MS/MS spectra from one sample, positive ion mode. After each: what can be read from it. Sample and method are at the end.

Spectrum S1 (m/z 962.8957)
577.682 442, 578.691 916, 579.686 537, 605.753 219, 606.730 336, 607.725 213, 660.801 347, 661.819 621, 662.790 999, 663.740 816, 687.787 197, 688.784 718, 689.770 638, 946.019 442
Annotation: Ion formula probably C61H118NO6+. What was isolated is the M+2 isotope of that ion. RT = 73.2 min

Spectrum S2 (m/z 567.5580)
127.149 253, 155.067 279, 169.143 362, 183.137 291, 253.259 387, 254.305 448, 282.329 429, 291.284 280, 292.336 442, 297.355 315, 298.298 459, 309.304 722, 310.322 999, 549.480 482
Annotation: Ion formula probably C39H71N2+. This scan alone may not settle the call. RT = 73.2 min

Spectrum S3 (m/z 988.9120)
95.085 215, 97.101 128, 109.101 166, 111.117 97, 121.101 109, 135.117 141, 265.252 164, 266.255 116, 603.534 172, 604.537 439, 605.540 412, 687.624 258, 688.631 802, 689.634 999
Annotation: Ion formula probably C63H120NO6+. What was isolated is the M+2 isotope of that ion. RT = 73.2 min

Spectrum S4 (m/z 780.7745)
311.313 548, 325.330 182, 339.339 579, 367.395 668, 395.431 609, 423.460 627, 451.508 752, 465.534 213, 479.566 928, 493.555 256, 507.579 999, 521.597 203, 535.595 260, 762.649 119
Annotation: Ion formula probably C50H102NO4+. This scan alone may not settle the call. RT = 73.3 min

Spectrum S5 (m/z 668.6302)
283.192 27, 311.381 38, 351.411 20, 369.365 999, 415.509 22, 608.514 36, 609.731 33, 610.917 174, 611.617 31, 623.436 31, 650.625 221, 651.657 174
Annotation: Ion formula probably C45H82NO2+. RT = 73.4 min

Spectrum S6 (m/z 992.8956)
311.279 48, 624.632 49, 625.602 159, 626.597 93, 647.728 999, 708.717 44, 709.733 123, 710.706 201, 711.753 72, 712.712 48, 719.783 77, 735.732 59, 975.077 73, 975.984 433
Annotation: Ion formula probably C65H118NO5+. This scan alone may not settle the call. Estimated probability 0.72. RT = 73.4 min

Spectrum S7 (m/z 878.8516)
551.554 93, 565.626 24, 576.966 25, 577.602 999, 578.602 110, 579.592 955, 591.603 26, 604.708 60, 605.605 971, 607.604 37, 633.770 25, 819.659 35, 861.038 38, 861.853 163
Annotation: Ion formula probably C56H112NO5+. This scan alone may not settle the call. RT = 73.4 min

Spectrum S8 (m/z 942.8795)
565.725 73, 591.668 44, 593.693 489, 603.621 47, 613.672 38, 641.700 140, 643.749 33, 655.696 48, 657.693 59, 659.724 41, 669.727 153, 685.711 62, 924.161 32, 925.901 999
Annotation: Ion formula probably C61H116NO5+. This scan alone may not settle the call. RT = 73.4 min

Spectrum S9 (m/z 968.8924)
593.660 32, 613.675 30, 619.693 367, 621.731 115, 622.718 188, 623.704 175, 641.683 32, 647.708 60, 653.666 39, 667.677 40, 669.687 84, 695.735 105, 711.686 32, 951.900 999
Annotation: Ion formula probably C63H118NO5+. This scan alone may not settle the call. RT = 73.5 min

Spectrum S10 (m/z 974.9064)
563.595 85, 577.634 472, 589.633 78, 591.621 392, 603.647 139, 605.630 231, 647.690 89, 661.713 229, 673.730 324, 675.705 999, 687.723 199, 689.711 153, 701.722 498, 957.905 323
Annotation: Ion formula probably C62H120NO6+. RT = 73.5 min

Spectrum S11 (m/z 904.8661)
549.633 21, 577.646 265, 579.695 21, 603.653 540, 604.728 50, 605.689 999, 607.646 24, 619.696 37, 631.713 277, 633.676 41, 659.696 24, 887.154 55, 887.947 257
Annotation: Ion formula probably C58H114NO5+. This scan alone may not settle the call. RT = 73.5 min

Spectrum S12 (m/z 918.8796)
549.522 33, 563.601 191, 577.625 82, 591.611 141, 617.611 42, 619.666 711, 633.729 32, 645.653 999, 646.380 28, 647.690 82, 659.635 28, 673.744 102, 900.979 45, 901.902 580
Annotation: Ion formula probably C59H116NO5+. RT = 73.6 min

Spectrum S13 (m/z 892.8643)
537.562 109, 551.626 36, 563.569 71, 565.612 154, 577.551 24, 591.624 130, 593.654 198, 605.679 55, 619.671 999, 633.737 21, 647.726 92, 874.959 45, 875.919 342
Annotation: Ion formula probably C57H114NO5+. RT = 73.6 min

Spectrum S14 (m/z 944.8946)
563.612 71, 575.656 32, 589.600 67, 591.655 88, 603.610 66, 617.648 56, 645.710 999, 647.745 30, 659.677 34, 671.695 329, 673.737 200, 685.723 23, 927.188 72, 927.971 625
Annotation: Ion formula probably C61H118NO5+. This scan alone may not settle the call. RT = 73.6 min

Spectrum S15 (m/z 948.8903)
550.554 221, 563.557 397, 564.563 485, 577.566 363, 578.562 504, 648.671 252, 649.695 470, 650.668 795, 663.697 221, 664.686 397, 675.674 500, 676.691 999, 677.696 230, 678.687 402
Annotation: Ion formula probably C60H118NO6+. RT = 73.6 min

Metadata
Sample origin: Homo sapiens
Instrument: LTQ Orbitrap Velos
Material: Calu-3 2B4 cells
Treatment: MERS-CoV delta16 mutant infection
Time: 3 hours
Method: lipidomics, positive mode
Data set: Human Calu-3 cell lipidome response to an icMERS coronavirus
Keywords: omics, lipidomics, MERS-CoV, CoronaMassKB
